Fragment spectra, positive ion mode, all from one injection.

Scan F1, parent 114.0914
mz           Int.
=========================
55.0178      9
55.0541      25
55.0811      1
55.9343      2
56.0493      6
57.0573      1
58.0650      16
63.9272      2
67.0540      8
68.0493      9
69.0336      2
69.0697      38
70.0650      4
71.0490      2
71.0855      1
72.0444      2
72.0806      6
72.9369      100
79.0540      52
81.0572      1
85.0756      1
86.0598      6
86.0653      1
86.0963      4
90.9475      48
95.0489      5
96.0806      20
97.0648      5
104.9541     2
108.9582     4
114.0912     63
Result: C6H12NO+; most likely C6H11NO as [M+H]+. No structure assigned. Retention time: 7.1 min.
Assigned peaks: 114.0912: precursor | 97.0648: C6H9O+ loss of NH3 | 96.0806: C6H10N+ loss of H2O | 86.0598: C4H8NO+ loss of C2H4 | 79.0540: C6H7+ loss of H2O + NH3 | 72.0806: C4H10N+ loss of C2H2O | 70.0650: C4H8N+ loss of C2H4O | 69.0697: C5H9+ loss of CH3NO | 68.0493: C4H6N+ loss of C2H6O | 67.0540: C5H7+ loss of CH5NO | 58.0650: C3H8N+ loss of C3H4O | 56.0493: C3H6N+ loss of C3H6O | 55.0541: C4H7+ loss of C2H5NO | 55.0178: C3H3O+ loss of C3H9N
Possible structures (probability): Caprolactam, OC1=NCCCCC1 as [M+H]+ (0.12) | Aminocaproic acid, NCCCCCC(=O)O as [M+H-H2O]+ (0.04) | Leucine, CC(C)CC(N)C(=O)O as [M+H-H2O]+ (0.04) | 3-iminohexan-2-one, CCCC(=N)C(C)=O as [M+H]+ (0.03) | other (0.77)

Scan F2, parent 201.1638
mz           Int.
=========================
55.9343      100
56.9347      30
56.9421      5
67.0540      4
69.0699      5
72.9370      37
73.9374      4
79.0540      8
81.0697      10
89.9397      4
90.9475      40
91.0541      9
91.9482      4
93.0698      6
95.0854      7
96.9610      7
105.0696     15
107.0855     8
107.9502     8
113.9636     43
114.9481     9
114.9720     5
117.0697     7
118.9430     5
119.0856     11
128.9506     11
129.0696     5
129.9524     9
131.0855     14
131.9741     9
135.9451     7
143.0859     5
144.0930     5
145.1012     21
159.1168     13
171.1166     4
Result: Best ion formula, uncertain: C15H21+. Some main peaks are unassigned, so the spectrum may be mixed. Retention time: 7.2 min.

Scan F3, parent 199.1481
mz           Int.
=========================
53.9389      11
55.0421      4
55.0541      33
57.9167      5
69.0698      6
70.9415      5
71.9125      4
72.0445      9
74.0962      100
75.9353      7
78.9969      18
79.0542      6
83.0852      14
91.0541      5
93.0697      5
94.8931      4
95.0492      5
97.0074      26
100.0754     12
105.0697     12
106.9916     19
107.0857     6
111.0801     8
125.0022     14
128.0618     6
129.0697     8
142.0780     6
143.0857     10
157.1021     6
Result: The ion is C15H19+. This ion alone may not settle the call. Some main peaks are unassigned, so the spectrum may be mixed. Retention time: 7.2 min.

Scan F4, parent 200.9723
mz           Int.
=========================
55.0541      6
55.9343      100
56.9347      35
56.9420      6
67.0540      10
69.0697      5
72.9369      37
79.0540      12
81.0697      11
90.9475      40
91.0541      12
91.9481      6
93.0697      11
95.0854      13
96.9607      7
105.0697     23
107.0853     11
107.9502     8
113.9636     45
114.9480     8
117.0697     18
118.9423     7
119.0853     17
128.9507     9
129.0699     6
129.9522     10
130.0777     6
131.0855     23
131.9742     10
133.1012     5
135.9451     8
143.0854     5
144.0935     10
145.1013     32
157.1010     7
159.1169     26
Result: Reads as iron adduct ion (FeC5H7NO4+). Retention time: 7.5 min.

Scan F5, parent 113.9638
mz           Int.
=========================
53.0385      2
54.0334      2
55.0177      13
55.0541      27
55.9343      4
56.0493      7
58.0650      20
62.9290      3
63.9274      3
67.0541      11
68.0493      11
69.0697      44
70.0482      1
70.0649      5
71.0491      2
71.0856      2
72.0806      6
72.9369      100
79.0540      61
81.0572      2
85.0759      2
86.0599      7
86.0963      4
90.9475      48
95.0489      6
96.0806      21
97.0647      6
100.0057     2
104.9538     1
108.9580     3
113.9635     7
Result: Reads as iron adduct ion (FeC2H4NO+). This scan alone may not settle the call. Retention time: 7.6 min.

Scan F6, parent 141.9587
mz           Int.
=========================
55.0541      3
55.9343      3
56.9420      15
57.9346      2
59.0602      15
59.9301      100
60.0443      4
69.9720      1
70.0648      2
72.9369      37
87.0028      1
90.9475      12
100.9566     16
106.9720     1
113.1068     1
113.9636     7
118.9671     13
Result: Likely inorganic or metal-containing ion. Retention time: 7.2 min.

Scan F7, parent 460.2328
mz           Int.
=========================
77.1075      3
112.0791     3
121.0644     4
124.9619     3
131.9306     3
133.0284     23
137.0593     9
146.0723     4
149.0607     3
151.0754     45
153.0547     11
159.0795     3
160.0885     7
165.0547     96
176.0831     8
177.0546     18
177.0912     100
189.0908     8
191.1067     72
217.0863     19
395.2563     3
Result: Best ion formula, uncertain: C25H34NO7+. Retention time: 7.4 min.
Assigned peaks: 217.0863: C13H13O3+ | 191.1067: C12H15O2+ | 189.0908: C12H13O2+ | 177.0912: C11H13O2+ | 177.0546: C10H9O3+ | 165.0547: C9H9O3+ | 153.0547: C8H9O3+ | 151.0754: C9H11O2+ | 137.0593: C8H9O2+ | 133.0284: C8H5O2+ | 121.0644: C8H9O+

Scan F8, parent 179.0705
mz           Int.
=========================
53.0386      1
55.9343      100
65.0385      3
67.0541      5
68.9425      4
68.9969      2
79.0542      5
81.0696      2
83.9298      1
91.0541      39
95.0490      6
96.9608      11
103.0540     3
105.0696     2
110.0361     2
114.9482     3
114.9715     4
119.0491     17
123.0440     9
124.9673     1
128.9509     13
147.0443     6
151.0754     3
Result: Best ion formula, uncertain: C10H11O3+. This ion alone may not settle the call. Some main peaks are unassigned, so the spectrum may be mixed. Retention time: 7.5 min.

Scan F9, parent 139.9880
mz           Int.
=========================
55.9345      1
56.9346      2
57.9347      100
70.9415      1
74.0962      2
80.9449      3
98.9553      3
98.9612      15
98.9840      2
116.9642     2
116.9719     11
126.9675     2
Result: Likely inorganic or metal-containing ion. Retention time: 7.3 min.

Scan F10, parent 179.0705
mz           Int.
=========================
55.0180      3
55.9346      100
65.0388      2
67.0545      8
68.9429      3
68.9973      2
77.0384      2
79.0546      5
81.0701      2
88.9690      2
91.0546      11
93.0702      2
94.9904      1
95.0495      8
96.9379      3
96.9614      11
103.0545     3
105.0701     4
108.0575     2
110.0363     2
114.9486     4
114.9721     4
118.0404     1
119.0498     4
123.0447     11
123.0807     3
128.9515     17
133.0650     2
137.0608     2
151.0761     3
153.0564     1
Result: The ion is C10H11O3+. This scan alone may not settle the call. Some main peaks are unassigned, so the spectrum may be mixed. Retention time: 7.2 min.

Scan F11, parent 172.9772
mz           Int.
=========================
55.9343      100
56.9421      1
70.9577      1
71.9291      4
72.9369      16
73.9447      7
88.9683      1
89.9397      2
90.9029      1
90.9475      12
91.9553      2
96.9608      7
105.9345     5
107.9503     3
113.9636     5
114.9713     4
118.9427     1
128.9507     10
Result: Likely inorganic or metal-containing ion. Retention time: 7.1 min.

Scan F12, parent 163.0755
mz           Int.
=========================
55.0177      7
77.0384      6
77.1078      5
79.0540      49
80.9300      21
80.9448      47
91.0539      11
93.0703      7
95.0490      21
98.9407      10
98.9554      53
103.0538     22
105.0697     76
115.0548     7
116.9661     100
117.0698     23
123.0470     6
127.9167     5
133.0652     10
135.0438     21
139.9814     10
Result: The ion is C10H11O2+. Some main peaks are unassigned, so the spectrum may be mixed. Retention time: 7.6 min.

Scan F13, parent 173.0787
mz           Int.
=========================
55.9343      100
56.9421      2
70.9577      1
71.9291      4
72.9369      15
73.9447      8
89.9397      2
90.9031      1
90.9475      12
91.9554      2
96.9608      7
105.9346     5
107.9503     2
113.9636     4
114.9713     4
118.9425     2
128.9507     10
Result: Likely inorganic or metal-containing ion. Retention time: 7.3 min.

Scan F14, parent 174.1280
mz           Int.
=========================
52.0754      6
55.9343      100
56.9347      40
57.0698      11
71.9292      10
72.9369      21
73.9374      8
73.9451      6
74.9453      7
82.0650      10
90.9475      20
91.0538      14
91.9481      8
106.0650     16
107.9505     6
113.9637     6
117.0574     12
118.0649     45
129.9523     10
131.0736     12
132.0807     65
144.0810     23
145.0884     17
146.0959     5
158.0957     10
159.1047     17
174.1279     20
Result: C12H16N+; most likely C12H15N as [M+H]+. No structure assigned. Retention time: 7.3 min.
Assigned peaks: 174.1279: precursor | 159.1047: C11H13N+• | 158.0957: C11H12N+ loss of CH4 | 146.0959: C10H12N+ loss of C2H4 | 145.0884: C10H11N+• | 144.0810: C10H10N+ loss of C2H6 | 132.0807: C9H10N+ loss of C3H6 | 131.0736: C9H9N+• | 118.0649: C8H8N+ loss of C4H8 | 117.0574: C8H7N+• | 106.0650: C7H8N+ loss of C5H8 | 91.0538: C7H7+ loss of C5H9N | 82.0650: C5H8N+ loss of C7H8 | 57.0698: C4H9+
Possible structures for C12H15N [M+H]+ (probability): 2,2,4-Trimethyl-1,2-dihydroquinoline, CC1=CC(C)(C)Nc2ccccc21 (0.45) | 2,2,3-trimethyl-1H-quinoline, CC1=Cc2ccccc2NC1(C)C (0.06) | other (0.49)

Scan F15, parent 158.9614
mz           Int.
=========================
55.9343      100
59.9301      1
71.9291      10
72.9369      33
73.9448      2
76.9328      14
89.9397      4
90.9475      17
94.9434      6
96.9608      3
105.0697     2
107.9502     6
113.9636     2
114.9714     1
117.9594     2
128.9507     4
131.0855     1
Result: Likely inorganic or metal-containing ion. Retention time: 7.3 min.

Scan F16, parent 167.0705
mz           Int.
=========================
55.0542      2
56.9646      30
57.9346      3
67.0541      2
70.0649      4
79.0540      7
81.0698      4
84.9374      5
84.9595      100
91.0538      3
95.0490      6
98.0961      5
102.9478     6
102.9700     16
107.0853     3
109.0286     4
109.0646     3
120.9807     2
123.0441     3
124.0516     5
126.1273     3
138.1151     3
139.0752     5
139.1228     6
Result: Best ion formula, uncertain: C9H11O3+. May be an in-source fragment. Some main peaks are unassigned, so the spectrum may be mixed. Retention time: 7.5 min.

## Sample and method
Source: Piper
MS platform: Orbitrap ID-X
Preparation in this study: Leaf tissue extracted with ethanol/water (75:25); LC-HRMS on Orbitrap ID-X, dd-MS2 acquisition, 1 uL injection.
Extract: ethanol/water 75:25
Material: leaf
Method: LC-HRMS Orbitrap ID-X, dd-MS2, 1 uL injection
Study: Piper Plants LC-HRMS Screening
Keywords: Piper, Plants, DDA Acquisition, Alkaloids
